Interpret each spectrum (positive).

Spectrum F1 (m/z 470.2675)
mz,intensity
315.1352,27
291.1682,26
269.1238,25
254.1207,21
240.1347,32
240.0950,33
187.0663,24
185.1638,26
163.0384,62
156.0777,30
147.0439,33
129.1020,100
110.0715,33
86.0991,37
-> Not annotated. Eluted at 247 s.

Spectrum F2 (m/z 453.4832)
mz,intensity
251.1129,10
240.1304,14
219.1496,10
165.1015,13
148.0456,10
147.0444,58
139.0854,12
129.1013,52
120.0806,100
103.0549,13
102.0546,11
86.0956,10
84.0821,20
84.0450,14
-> By mass alone: 103.0549 C8H7+, 102.0546 C4H8NO2+, 86.0956 C5H12N+, 84.0450 C4H6NO+. Eluted at 280 s.

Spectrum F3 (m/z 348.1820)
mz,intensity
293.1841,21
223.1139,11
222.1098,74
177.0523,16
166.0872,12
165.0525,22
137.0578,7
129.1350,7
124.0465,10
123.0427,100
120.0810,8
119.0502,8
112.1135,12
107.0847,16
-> By mass alone: 166.0872 C9H12NO2+. Eluted at 294 s.

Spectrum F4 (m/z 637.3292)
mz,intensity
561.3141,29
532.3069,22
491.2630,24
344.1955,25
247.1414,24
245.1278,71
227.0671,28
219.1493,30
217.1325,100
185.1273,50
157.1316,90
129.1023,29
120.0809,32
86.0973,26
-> By mass alone: 86.0973 C5H12N+. Possible markers: 86.0973 (leucine or isoleucine immonium). Eluted at 348 s.

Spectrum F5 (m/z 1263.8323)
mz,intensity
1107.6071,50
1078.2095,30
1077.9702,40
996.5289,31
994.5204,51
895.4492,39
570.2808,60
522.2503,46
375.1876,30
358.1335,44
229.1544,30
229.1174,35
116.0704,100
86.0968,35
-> By mass alone: 116.0704 C5H10NO2+, 86.0968 C5H12N+. Possible markers: 86.0968 (leucine or isoleucine immonium). Eluted at 399 s.

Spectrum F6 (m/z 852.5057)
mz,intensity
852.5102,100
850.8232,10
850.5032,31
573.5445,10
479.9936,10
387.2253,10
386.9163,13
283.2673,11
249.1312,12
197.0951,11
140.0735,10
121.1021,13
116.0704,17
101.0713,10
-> By mass alone: 121.1021 C9H13+, 116.0704 C5H10NO2+, 101.0713 C4H9N2O+. Eluted at 490 s.

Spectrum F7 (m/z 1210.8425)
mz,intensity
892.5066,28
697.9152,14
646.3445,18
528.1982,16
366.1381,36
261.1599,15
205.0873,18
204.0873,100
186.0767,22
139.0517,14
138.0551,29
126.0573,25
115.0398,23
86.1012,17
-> By mass alone: 115.0398 C5H7O3+. Eluted at 414 s.

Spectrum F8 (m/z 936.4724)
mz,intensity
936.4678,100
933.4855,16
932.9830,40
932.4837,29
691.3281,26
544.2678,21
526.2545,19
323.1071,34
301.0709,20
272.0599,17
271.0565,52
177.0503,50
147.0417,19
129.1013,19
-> No confident match or formula. Eluted at 315 s.

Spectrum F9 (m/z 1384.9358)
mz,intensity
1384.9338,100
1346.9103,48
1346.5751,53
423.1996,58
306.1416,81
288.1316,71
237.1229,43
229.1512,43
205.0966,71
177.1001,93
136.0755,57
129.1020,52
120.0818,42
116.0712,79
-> By mass alone: 116.0712 C5H10NO2+. Eluted at 395 s.

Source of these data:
Organism: Solanum tuberosum
Acquired on: maXis Impact
Sample: treatment: Microwaved; material: potato tuber; method: C18 reversed-phase, positive polarity, maXis Impact; flesh color: Red; strain: All Red
Project: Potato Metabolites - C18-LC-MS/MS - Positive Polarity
Keywords: Potato metabolites
MassIVE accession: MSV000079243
